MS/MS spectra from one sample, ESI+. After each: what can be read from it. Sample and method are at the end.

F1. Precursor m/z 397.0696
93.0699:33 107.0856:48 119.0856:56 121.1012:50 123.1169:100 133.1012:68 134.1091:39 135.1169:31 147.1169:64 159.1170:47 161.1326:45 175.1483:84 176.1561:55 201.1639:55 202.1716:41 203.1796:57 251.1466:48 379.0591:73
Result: Neutral losses: H2O to 379.0591. By mass alone: 161.1326 C12H17+, 159.1170 C12H15+, 147.1169 C11H15+, 135.1169 C10H15+, 133.1012 C10H13+, 123.1169 C9H15+, 121.1012 C9H13+, 119.0856 C9H11+, 107.0856 C8H11+, 93.0699 C7H9+. Tentative formulas, best first: C16H22BrN4OS+, score 0.25. Observed at 564 s.

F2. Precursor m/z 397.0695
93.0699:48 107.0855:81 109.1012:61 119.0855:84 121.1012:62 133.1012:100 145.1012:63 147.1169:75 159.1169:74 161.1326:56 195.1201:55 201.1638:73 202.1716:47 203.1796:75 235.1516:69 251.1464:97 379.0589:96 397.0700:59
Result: Neutral losses: H2O to 379.0589. By mass alone: 161.1326 C12H17+, 159.1169 C12H15+, 147.1169 C11H15+, 145.1012 C11H13+, 133.1012 C10H13+, 121.1012 C9H13+, 119.0855 C9H11+, 109.1012 C8H13+, 107.0855 C8H11+, 93.0699 C7H9+. Observed at 499 s.

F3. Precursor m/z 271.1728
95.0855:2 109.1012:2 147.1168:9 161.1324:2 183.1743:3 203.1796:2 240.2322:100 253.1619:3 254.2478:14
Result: Tentative composition C15H27O2S+. A better scan would help confirm this. Much of the strong signal is not assigned to this ion. Observed at 500 s.

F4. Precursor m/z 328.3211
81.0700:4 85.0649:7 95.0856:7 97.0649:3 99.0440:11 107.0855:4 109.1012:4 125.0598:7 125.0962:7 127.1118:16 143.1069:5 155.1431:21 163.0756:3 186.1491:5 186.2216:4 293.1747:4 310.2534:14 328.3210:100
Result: Tentative composition C20H42NO2+. Confidence 0.85. Observed at 499 s.
Peaks: m/z 328.3210 C20H42NO2+ precursor | m/z 186.2216 C12H28N+ | m/z 186.1491 C10H20NO2+ | m/z 155.1431 C10H19O+ | m/z 143.1069 C8H15O2+ | m/z 127.1118 C8H15O+ | m/z 125.0962 C8H13O+ | m/z 109.1012 C8H13+ | m/z 107.0855 C8H11+ | m/z 99.0440 C5H7O2+ | m/z 97.0649 C6H9O+ | m/z 95.0856 C7H11+ | m/z 85.0649 C5H9O+ | m/z 81.0700 C6H9+

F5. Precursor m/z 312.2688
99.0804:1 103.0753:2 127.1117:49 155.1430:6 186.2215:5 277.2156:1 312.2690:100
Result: Unknown. Observed at 561 s.

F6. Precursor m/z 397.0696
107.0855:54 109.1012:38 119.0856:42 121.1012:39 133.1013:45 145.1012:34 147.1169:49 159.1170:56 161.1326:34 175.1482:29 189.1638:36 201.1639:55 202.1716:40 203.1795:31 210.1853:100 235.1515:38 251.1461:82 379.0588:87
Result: Neutral losses: H2O to 379.0588. By mass alone: 161.1326 C12H17+, 159.1170 C12H15+, 147.1169 C11H15+, 145.1012 C11H13+, 133.1013 C10H13+, 121.1012 C9H13+, 119.0856 C9H11+, 109.1012 C8H13+, 107.0855 C8H11+. Observed at 520 s.

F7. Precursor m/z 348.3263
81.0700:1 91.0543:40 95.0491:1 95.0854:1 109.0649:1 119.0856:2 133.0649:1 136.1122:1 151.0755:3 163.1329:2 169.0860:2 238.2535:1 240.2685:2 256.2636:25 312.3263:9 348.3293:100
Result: Tentative formulas, best first: C23H42NO+, score 0.86. The first would be C23H41NO as [M+H]+. If C23H42NO+: fragment formulas: 256.2636 C16H34NO+, 240.2685 C16H34N+, 119.0856 C9H11+, 91.0543 C7H7+. Observed at 516 s.

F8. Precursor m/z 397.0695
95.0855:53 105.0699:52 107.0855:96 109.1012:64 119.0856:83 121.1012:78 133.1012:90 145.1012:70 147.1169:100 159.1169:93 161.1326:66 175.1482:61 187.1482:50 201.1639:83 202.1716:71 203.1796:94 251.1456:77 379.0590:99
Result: Neutral losses: H2O to 379.0590. By mass alone: 161.1326 C12H17+, 159.1169 C12H15+, 147.1169 C11H15+, 145.1012 C11H13+, 133.1012 C10H13+, 121.1012 C9H13+, 119.0856 C9H11+, 109.1012 C8H13+, 107.0855 C8H11+, 105.0699 C8H9+, 95.0855 C7H11+. Tentative formulas, best first: C16H22BrN4OS+, score 0.50. Observed at 506 s.

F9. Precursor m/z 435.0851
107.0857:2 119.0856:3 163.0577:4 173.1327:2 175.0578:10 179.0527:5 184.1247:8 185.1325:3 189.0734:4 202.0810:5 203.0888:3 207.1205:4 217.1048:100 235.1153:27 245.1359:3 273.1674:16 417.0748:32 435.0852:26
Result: Neutral losses: H2O to 417.0748. Tentative formulas, best first: C19H24BrN4OS+, score 0.43; C19H19N2O8S+, score 0.41. Observed at 566 s.

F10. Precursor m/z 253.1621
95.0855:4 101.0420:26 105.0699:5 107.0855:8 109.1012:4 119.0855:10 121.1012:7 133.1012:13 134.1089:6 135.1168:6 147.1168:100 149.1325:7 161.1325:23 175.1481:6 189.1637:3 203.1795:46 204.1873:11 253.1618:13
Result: Tentative composition C15H25OS+. Confidence 0.75. Observed at 595 s.
Peaks: m/z 253.1618 C15H25OS+ precursor | m/z 204.1873 C15H24+• | m/z 203.1795 C15H23+ loss of H2OS | m/z 175.1481 C13H19+ loss of C2H6OS | m/z 161.1325 C12H17+ loss of C3H8OS | m/z 149.1325 C11H17+ | m/z 147.1168 C11H15+ | m/z 135.1168 C10H15+ | m/z 133.1012 C10H13+ | m/z 121.1012 C9H13+ | m/z 119.0855 C9H11+ | m/z 107.0855 C8H11+ | m/z 105.0699 C8H9+ | m/z 101.0420 C5H9S+

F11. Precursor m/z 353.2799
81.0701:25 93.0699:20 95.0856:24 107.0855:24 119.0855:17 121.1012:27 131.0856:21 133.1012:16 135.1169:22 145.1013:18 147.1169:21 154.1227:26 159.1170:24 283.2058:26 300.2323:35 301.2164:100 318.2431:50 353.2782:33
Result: Neutral losses: H2O + NH3 to 318.2431. Tentative formulas, best first: C20H37N2O3+, score 0.92. The first would be C20H36N2O3 as [M+H]+. If C20H37N2O3+: assigned ions: 318.2431 C20H32NO2+, 300.2323 C20H30NO+, 159.1170 C12H15+, 154.1227 C9H16NO+, 147.1169 C11H15+, 145.1013 C11H13+, 135.1169 C10H15+, 133.1012 C10H13+, 131.0856 C10H11+, 121.1012 C9H13+, 119.0855 C9H11+, 107.0855 C8H11+, 95.0856 C7H11+, 93.0699 C7H9+, 81.0701 C6H9+. Observed at 494 s.

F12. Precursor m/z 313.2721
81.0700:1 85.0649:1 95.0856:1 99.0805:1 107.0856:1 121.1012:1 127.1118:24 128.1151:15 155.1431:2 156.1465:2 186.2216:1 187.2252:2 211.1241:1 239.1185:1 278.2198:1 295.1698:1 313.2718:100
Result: By mass alone: 155.1431 C10H19O+, 127.1118 C8H15O+. Observed at 561 s.

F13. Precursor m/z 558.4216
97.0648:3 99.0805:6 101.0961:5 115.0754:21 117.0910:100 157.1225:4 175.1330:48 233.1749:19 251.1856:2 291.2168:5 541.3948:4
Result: [M+NH4]+ of C27H56O10; best candidate, uncertain: PPG (9), CC(O)COC(C)COC(C)COC(C)COC(C)COC(C)COC(C)COC(C)COC(C)CO. Confidence 0.67. Observed at 521 s.
Candidates for C27H56O10 [M+NH4]+, with the chance of each: PPG (9), CC(O)COC(C)COC(C)COC(C)COC(C)COC(C)COC(C)COC(C)COC(C)CO 0.67 | something else 0.33
Peaks: m/z 291.2168 C15H31O5+ | m/z 233.1749 C12H25O4+ | m/z 175.1330 C9H19O3+ | m/z 117.0910 C6H13O2+ | m/z 115.0754 C6H11O2+ | m/z 101.0961 C6H13O+ | m/z 99.0805 C6H11O+

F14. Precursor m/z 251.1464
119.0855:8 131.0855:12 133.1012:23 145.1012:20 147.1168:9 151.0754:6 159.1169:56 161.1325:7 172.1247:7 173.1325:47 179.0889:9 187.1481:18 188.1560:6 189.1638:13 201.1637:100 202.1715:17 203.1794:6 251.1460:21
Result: Tentative composition C15H23OS+. Confidence 0.66. Observed at 546 s.
Peaks: m/z 251.1460 C15H23OS+ precursor | m/z 203.1794 C15H23+ loss of OS | m/z 202.1715 C15H22+• | m/z 201.1637 C15H21+ loss of H2OS | m/z 189.1638 C14H21+ loss of CH2OS | m/z 187.1481 C14H19+ loss of CH4OS | m/z 179.0889 C11H15S+ loss of C4H8O | m/z 173.1325 C13H17+ loss of C2H6OS | m/z 161.1325 C12H17+ loss of C3H6OS | m/z 159.1169 C12H15+ loss of C3H8OS | m/z 147.1168 C11H15+ | m/z 145.1012 C11H13+ | m/z 133.1012 C10H13+ | m/z 131.0855 C10H11+ | m/z 119.0855 C9H11+

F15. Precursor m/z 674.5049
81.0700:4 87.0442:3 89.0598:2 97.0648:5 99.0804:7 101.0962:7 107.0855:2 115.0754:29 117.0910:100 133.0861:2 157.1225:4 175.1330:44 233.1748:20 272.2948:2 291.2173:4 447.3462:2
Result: [M+NH4]+ of C33H68O12, probably PPG (11), CC(O)COC(C)COC(C)COC(C)COC(C)COC(C)COC(C)COC(C)COC(C)COC(C)COC(C)CO. Confidence 0.71. Observed at 585 s.
Candidates for C33H68O12 [M+NH4]+, with the chance of each: PPG (11), CC(O)COC(C)COC(C)COC(C)COC(C)COC(C)COC(C)COC(C)COC(C)COC(C)COC(C)CO 0.71 | something else 0.29
Peaks: m/z 291.2173 C15H31O5+ | m/z 233.1748 C12H25O4+ | m/z 175.1330 C9H19O3+ | m/z 157.1225 C9H17O2+ | m/z 117.0910 C6H13O2+ | m/z 115.0754 C6H11O2+ | m/z 101.0962 C6H13O+ | m/z 99.0804 C6H11O+ | m/z 97.0648 C6H9O+

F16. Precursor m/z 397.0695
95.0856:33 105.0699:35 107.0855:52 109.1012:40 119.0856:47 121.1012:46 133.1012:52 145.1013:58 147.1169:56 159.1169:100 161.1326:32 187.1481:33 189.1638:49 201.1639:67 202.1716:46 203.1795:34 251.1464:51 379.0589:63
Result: Neutral losses: H2O to 379.0589. By mass alone: 161.1326 C12H17+, 159.1169 C12H15+, 147.1169 C11H15+, 145.1013 C11H13+, 133.1012 C10H13+, 121.1012 C9H13+, 119.0856 C9H11+, 109.1012 C8H13+, 107.0855 C8H11+, 105.0699 C8H9+, 95.0856 C7H11+. Observed at 534 s.

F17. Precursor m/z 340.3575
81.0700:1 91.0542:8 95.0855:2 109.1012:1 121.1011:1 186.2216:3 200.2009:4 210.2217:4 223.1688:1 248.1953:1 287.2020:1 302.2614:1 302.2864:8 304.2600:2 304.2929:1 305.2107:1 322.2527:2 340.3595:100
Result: Likely formula C22H46NO ([M]+, ion C22H46NO+). Observed at 575 s.

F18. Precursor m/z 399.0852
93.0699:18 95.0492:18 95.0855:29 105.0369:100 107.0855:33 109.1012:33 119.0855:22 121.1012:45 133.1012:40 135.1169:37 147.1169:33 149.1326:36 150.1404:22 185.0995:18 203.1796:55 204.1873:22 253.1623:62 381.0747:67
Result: Neutral losses: H2O to 381.0747. By mass alone: 149.1326 C11H17+, 147.1169 C11H15+, 135.1169 C10H15+, 133.1012 C10H13+, 121.1012 C9H13+, 119.0855 C9H11+, 109.1012 C8H13+, 107.0855 C8H11+, 95.0855 C7H11+, 95.0492 C6H7O+, 93.0699 C7H9+. Observed at 529 s.

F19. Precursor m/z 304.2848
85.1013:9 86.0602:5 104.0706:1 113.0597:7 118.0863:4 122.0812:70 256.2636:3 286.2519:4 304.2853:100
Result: Likely formula C17H37NO3 ([M+H]+, ion C17H38NO3+). Likely class: Organonitrogen compounds. Confidence 0.80. Observed at 532 s.
Candidates for C17H37NO3 [M+H]+, with the chance of each: N,N-bis(2-hydroxyethyl)tridecan-1-amine oxide, CCCCCCCCCCCCC[N+]([O-])(CCO)CCO 0.46 | something else 0.54
Peaks: m/z 304.2853 C17H38NO3+ precursor | m/z 256.2636 C16H34NO+ loss of CH4O2 | m/z 122.0812 C4H12NO3+ | m/z 118.0863 C5H12NO2+ | m/z 113.0597 C6H9O2+ | m/z 86.0602 C4H8NO+ | m/z 85.1013 C6H13+

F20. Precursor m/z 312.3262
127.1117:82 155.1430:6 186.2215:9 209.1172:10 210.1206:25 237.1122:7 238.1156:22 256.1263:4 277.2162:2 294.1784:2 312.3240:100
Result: The ion is C20H42NO+. A better scan would help confirm this. Confidence 0.98. Observed at 562 s.
Peaks: m/z 312.3240 C20H42NO+ precursor | m/z 186.2215 C12H28N+ | m/z 155.1430 C10H19O+ | m/z 127.1117 C8H15O+

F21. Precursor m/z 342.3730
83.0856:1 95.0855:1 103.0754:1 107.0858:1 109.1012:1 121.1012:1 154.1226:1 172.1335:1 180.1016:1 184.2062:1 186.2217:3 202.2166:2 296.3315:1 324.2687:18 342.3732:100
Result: Tentative composition C22H48NO+. This spectrum alone may not be enough to confirm it. Observed at 568 s.

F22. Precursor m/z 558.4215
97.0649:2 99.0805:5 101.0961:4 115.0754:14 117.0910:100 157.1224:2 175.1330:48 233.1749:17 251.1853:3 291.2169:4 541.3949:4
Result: [M+NH4]+ of C27H56O10; best candidate, uncertain: PPG (9), CC(O)COC(C)COC(C)COC(C)COC(C)COC(C)COC(C)COC(C)COC(C)CO. Confidence 0.67. Observed at 515 s.
Candidates for C27H56O10 [M+NH4]+, with the chance of each: PPG (9), CC(O)COC(C)COC(C)COC(C)COC(C)COC(C)COC(C)COC(C)COC(C)CO 0.67 | something else 0.33
Peaks: m/z 291.2169 C15H31O5+ | m/z 233.1749 C12H25O4+ | m/z 175.1330 C9H19O3+ | m/z 117.0910 C6H13O2+ | m/z 115.0754 C6H11O2+ | m/z 99.0805 C6H11O+

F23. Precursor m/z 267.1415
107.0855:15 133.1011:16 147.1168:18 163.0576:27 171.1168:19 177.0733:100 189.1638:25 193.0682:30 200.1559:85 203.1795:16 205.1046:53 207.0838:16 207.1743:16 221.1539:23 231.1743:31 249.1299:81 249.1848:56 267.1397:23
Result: Likely formula C15H22O2S ([M+H]+, ion C15H23O2S+). Confidence 0.87. Observed at 498 s.
Peaks: m/z 267.1397 C15H23O2S+ precursor | m/z 249.1299 C15H21OS+ loss of H2O | m/z 221.1539 C14H21O2+ loss of CH2S | m/z 207.1743 C14H23O+ loss of COS | m/z 207.0838 C12H15OS+ loss of C3H8O | m/z 205.1046 C13H17S+ loss of C2H6O2 | m/z 203.1795 C15H23+ loss of O2S | m/z 200.1559 C15H20+• | m/z 193.0682 C11H13OS+ loss of C4H10O | m/z 189.1638 C14H21+ loss of CH2O2S | m/z 177.0733 C11H13S+ loss of C4H10O2 | m/z 171.1168 C13H15+ loss of C2H8O2S | m/z 163.0576 C10H11S+ | m/z 147.1168 C11H15+ | m/z 133.1011 C10H13+ | m/z 107.0855 C8H11+

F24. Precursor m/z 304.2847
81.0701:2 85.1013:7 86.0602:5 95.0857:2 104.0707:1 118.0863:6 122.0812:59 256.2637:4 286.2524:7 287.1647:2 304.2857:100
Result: Likely formula C17H37NO3 ([M+H]+, ion C17H38NO3+). Likely class: Organonitrogen compounds. Confidence 0.80. Observed at 545 s.
Candidates for C17H37NO3 [M+H]+, with the chance of each: N,N-bis(2-hydroxyethyl)tridecan-1-amine oxide, CCCCCCCCCCCCC[N+]([O-])(CCO)CCO 0.46 | something else 0.54
Peaks: m/z 304.2857 C17H38NO3+ precursor | m/z 256.2637 C16H34NO+ loss of CH4O2 | m/z 122.0812 C4H12NO3+ | m/z 118.0863 C5H12NO2+ | m/z 86.0602 C4H8NO+ | m/z 85.1013 C6H13+

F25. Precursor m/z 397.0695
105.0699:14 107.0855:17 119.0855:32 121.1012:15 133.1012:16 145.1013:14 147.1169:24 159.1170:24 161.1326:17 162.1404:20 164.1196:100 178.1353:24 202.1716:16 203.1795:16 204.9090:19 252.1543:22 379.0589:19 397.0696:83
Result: Neutral losses: H2O to 379.0589. By mass alone: 161.1326 C12H17+, 159.1170 C12H15+, 147.1169 C11H15+, 145.1013 C11H13+, 133.1012 C10H13+, 121.1012 C9H13+, 119.0855 C9H11+, 107.0855 C8H11+, 105.0699 C8H9+. Tentative formulas, best first: C16H22BrN4OS+, score 0.32. Observed at 554 s.

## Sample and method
Source given for the study: environmental samples
Mass spectrometer: Q Exactive
Study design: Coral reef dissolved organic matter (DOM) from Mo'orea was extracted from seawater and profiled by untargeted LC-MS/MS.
Method: Q Exactive LC-MS/MS, PPL extract
Setting: coral reef, Mo'orea
Material: seawater DOM (PPL extract)
Dataset: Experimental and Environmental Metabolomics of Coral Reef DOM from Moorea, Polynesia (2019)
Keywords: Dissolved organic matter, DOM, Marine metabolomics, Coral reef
